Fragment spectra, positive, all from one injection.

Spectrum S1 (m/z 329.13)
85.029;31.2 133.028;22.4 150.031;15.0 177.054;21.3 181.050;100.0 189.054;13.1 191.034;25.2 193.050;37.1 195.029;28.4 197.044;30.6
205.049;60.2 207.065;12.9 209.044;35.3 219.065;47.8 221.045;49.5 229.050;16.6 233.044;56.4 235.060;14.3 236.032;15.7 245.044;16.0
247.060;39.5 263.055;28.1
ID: By mass alone: 85.029 C4H5O2+. tR 70 s.

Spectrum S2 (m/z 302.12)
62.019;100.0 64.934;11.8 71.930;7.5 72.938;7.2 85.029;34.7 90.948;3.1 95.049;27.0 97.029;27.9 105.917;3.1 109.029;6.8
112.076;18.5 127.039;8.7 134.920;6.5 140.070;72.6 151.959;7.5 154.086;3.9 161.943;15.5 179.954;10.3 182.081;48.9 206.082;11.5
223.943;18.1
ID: By mass alone: 140.070 C7H10NO2+, 112.076 C6H10NO+, 109.029 C6H5O2+, 97.029 C5H5O2+, 95.049 C6H7O+, 85.029 C4H5O2+. tR 73 s.

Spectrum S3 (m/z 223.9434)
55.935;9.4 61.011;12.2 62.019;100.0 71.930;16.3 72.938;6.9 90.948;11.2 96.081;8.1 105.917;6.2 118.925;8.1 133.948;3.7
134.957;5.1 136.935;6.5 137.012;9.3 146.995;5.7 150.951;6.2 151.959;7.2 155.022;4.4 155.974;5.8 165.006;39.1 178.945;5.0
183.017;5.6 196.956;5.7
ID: Reads as inorganic or metal-containing ion. tR 73 s.

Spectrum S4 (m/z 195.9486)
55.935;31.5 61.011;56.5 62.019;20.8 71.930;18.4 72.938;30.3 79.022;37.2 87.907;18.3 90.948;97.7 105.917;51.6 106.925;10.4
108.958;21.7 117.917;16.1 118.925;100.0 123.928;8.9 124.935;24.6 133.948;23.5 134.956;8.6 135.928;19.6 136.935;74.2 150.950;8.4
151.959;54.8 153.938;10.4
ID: Reads as inorganic or metal-containing ion. tR 73 s.

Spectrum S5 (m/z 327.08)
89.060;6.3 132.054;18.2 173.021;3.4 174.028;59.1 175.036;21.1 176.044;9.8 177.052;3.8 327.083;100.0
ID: By mass alone: 89.060 C4H9O2+. tR 74 s.

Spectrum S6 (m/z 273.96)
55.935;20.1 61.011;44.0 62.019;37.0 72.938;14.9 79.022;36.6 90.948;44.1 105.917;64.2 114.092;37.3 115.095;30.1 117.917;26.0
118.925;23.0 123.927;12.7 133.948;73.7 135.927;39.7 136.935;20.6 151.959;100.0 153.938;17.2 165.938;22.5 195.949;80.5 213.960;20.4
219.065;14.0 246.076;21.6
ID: Reads as inorganic or metal-containing ion. tR 74 s.

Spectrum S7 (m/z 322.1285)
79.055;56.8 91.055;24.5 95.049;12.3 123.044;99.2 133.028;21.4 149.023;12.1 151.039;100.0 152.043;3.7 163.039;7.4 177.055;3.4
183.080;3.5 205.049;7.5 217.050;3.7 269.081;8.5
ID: By mass alone: 151.039 C8H7O3+, 123.044 C7H7O2+, 95.049 C6H7O+, 91.055 C7H7+, 79.055 C6H7+. tR 75 s.

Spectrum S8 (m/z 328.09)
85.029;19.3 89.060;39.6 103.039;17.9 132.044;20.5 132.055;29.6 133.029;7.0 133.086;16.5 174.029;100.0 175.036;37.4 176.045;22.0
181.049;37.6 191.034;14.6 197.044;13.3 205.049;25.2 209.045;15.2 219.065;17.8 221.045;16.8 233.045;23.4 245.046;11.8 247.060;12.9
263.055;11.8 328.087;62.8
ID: By mass alone: 133.086 C6H13O3+, 132.044 C8H6NO+, 103.039 C4H7O3+, 89.060 C4H9O2+, 85.029 C4H5O2+. tR 75 s.

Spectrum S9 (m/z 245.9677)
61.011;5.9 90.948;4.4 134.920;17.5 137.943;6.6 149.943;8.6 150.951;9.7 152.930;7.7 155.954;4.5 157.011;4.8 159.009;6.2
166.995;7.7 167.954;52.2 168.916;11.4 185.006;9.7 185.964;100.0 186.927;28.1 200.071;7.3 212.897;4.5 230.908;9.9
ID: Reads as inorganic or metal-containing ion. tR 76 s.

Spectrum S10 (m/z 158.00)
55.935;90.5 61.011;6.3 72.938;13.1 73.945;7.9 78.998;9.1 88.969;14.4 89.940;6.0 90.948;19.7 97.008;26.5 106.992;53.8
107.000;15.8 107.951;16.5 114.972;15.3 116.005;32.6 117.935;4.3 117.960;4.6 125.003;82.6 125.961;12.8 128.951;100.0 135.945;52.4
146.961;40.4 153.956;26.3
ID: Reads as inorganic or metal-containing ion. tR 77 s.

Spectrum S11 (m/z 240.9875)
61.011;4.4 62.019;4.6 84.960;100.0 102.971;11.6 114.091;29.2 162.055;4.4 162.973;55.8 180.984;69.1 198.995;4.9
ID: Reads as inorganic or metal-containing ion. tR 79 s.

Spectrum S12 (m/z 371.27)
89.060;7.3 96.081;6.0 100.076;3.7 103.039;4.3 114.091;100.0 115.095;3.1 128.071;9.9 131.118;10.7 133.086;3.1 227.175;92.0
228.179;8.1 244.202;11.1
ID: By mass alone: 131.118 C6H15N2O+, 128.071 C6H10NO2+, 114.091 C6H12NO+, 96.081 C6H10N+, 89.060 C4H9O2+. tR 80 s.

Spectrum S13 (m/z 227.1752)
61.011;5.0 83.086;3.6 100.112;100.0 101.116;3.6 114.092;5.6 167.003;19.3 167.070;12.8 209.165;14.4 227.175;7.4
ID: By mass alone: 114.092 C6H12NO+, 100.112 C6H14N+. tR 81 s.

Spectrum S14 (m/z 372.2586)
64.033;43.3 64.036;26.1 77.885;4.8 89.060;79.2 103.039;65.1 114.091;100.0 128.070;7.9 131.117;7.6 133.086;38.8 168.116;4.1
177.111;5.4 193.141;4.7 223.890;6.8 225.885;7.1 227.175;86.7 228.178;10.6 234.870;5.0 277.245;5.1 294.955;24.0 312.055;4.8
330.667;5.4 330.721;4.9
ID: By mass alone: 133.086 C6H13O3+, 128.070 C6H10NO2+, 114.091 C6H12NO+, 103.039 C4H7O3+, 89.060 C4H9O2+. tR 82 s.

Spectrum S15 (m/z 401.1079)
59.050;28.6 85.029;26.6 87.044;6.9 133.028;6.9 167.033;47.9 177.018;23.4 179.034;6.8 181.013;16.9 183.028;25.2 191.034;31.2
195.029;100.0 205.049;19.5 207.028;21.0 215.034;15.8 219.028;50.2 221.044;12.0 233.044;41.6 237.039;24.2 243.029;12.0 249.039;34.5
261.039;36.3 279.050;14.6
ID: By mass alone: 87.044 C4H7O2+, 85.029 C4H5O2+. tR 82 s.

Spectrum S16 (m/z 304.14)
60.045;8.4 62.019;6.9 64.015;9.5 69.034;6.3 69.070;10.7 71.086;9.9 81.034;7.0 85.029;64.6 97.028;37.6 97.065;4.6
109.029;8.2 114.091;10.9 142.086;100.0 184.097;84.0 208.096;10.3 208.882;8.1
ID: By mass alone: 142.086 C7H12NO2+, 114.091 C6H12NO+, 109.029 C6H5O2+, 97.028 C5H5O2+, 85.029 C4H5O2+, 81.034 C5H5O+, 71.086 C5H11+, 69.070 C5H9+. tR 82 s.

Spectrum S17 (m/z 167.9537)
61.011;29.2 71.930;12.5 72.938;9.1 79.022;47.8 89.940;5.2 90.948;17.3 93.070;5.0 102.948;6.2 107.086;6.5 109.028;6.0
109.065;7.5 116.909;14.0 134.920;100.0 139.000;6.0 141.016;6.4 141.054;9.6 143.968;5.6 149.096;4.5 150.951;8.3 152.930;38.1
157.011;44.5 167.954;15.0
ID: Likely iron adduct ion: FeC2H8O3S+. tR 83 s.

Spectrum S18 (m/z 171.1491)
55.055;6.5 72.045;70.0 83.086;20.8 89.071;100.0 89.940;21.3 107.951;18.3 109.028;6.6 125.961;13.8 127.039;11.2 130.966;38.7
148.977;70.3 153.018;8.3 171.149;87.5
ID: By mass alone: 89.071 C3H9N2O+, 83.086 C6H11+, 72.045 C3H6NO+. tR 83 s.

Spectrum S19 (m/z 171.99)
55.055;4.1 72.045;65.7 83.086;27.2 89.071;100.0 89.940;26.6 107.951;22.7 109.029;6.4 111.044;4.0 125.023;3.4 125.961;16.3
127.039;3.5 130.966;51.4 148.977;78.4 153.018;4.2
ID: Reads as inorganic or metal-containing ion. tR 84 s.

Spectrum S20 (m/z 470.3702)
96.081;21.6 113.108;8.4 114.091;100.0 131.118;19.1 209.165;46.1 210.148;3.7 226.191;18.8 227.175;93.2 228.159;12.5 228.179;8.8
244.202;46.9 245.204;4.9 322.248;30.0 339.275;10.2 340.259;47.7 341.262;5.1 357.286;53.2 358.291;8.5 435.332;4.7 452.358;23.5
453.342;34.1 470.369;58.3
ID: By mass alone: 131.118 C6H15N2O+, 114.091 C6H12NO+, 113.108 C6H13N2+, 96.081 C6H10N+. tR 85 s.

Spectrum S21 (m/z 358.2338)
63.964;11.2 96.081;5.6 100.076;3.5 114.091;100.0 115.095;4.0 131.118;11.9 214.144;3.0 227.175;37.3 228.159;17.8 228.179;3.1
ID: By mass alone: 131.118 C6H15N2O+, 114.091 C6H12NO+, 96.081 C6H10N+. tR 85 s.

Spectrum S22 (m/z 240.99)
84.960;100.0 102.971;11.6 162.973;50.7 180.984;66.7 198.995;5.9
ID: Reads as inorganic or metal-containing ion. tR 86 s.

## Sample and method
Organism: Euphorbiaceae
Mass spectrometer: Q-Exactive Plus
Preparation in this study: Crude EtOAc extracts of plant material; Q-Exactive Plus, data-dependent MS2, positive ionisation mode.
Material: plant crude extract
Setting: New Caledonia
Extract: ethyl acetate
Method: Q-Exactive Plus, ddMS2, positive mode
Project: New Caledonian Euphorbiaceae part1
